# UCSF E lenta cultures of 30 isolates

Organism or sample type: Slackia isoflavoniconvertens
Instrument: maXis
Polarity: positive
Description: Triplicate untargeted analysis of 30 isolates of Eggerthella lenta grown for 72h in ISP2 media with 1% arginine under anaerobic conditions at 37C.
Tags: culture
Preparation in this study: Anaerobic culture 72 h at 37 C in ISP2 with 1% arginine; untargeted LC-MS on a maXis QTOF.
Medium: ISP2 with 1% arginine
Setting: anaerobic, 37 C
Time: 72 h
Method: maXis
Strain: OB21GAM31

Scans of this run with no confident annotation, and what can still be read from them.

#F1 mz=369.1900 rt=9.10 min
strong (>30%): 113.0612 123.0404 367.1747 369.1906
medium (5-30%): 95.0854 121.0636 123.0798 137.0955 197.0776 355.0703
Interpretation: Ion formula probably C19H29O7+. This spectrum alone may not be enough to confirm it.

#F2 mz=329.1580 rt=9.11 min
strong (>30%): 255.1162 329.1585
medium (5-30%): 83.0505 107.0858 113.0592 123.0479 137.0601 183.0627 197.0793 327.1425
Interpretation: Ion formula probably C14H26NaO7+. This ion alone may not settle the call.

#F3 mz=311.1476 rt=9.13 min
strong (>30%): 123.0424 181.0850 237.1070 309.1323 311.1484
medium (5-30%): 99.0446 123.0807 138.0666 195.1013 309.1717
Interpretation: Ion formula probably C14H24NaO6+. This scan alone may not settle the call.

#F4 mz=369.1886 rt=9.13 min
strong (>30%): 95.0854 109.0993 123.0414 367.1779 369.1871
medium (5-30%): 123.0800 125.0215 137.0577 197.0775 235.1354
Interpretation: By mass alone: 95.0854 C7H11+.

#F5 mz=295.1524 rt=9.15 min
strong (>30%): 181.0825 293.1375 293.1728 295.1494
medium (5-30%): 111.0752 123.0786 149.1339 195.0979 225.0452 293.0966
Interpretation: No annotation.

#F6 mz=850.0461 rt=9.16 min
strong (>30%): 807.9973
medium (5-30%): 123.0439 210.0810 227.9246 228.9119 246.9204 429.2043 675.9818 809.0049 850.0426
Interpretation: Mass differences fit C3H6 to 807.9973.

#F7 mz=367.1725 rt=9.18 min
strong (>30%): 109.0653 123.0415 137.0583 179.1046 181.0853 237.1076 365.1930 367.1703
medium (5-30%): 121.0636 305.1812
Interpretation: Ion formula probably C19H23N6S+. This scan alone may not settle the call.

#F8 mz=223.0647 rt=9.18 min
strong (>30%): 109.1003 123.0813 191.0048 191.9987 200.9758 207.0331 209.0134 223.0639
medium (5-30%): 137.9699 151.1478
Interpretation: No annotation.

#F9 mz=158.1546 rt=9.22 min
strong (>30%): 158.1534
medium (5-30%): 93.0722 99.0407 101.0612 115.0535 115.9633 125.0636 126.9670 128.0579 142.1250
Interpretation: Ion formula probably C9H20NO+. This scan alone may not settle the call.

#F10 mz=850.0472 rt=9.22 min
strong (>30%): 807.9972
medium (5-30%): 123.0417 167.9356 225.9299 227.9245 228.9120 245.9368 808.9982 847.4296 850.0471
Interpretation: Mass differences fit C3H6 to 807.9972.

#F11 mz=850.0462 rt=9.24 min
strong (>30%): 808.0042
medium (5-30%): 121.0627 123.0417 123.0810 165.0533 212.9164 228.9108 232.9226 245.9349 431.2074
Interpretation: By mass alone: 123.0810 C8H11O+.

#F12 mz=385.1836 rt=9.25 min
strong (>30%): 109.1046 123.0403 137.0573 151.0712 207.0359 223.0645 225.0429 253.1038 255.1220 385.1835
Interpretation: Reads as siloxane background ion. This scan alone may not settle the call.

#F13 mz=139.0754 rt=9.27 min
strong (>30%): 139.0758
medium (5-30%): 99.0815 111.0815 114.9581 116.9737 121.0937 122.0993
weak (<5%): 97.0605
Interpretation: Ion formula probably C8H11O2+.

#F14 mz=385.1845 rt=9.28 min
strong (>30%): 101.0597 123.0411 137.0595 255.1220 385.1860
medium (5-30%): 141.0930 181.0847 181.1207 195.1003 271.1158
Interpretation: Ion formula probably C19H29O8+. This scan alone may not settle the call.

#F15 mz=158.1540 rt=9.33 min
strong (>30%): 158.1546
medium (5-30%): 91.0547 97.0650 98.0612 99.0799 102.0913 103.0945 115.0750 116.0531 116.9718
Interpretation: C9H20NO+; most likely C9H19NO as [M+H]+. No structure assigned.

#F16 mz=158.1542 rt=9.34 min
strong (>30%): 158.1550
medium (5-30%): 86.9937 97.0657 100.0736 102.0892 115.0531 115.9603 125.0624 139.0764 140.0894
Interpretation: Ion formula probably C9H20NO+.

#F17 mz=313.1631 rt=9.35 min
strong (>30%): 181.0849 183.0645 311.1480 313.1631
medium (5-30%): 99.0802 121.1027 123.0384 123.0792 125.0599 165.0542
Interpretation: Ion formula probably C16H25O6+. This spectrum alone may not be enough to confirm it.

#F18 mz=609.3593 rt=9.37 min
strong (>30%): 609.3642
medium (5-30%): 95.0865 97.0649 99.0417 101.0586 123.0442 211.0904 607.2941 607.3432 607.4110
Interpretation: Ion formula probably C31H54NaO10+. This scan alone may not settle the call.

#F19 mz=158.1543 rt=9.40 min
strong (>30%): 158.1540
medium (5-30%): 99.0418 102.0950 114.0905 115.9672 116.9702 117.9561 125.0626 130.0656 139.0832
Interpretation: Ion formula probably C9H20NO+.

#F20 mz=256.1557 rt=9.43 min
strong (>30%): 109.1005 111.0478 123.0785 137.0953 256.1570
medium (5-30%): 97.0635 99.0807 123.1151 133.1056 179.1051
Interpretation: Unassigned.

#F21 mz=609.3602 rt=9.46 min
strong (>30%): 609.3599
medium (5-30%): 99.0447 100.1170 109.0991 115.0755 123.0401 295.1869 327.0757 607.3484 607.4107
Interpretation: Ion formula probably C31H54NaO10+. This scan alone may not settle the call.

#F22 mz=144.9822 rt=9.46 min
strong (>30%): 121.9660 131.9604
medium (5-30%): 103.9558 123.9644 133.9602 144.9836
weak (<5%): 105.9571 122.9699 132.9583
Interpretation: Reads as inorganic or metal-containing ion.

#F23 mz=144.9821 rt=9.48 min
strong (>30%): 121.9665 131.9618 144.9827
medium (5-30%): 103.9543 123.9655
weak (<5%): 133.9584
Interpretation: Reads as inorganic or metal-containing ion.

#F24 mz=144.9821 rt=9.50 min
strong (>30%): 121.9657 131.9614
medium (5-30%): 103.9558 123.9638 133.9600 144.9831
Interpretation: Reads as inorganic or metal-containing ion.

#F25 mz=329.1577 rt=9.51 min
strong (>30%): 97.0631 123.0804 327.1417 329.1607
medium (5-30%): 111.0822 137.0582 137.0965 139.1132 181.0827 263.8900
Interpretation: Unassigned.

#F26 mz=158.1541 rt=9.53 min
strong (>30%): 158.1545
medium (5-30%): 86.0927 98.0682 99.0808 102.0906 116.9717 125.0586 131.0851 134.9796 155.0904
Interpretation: Ion formula probably C9H20NO+.

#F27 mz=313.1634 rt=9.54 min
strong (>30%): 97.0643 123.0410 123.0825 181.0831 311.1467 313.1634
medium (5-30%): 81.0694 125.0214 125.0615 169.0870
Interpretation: Ion formula probably C16H25O6+. This spectrum alone may not be enough to confirm it. Much of the strong signal is not assigned to this ion.

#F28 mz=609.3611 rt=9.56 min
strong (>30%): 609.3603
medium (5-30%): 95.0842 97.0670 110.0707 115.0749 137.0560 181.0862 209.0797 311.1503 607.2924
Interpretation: Ion formula probably C31H54NaO10+. This scan alone may not settle the call.

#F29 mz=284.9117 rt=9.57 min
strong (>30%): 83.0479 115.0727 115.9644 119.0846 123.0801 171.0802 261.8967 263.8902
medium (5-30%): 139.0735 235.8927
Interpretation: Not annotated.

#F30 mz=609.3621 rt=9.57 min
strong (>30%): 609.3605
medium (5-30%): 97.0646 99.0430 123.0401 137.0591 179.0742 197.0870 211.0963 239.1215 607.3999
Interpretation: Ion formula probably C31H54NaO10+. This scan alone may not settle the call.

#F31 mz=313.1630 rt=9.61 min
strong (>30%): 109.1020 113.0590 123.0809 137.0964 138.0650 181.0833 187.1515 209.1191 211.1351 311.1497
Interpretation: By mass alone: 123.0809 C8H11O+, 109.1020 C8H13+.

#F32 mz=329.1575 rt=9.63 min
strong (>30%): 329.1561 [C14H26NaO7+ (precursor)]
medium (5-30%): 97.0626 [C4H10NaO+] 113.0585 [C4H10NaO2+] 123.0424 [C5H8NaO2+] 123.0804 [C8H11O+] 137.0548 137.0956 [C9H13O+] 255.1196 [C11H20NaO5+] 263.8928 264.8861
Interpretation: Ion formula probably C14H26NaO7+. This ion alone may not settle the call.

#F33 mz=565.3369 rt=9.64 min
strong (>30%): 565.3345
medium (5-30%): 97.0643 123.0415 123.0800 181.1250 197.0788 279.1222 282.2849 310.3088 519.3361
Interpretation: Unknown.

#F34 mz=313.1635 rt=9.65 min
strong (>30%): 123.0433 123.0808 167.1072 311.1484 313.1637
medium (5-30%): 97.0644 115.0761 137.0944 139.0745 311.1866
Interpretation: Ion formula probably C16H25O6+. This scan alone may not settle the call.
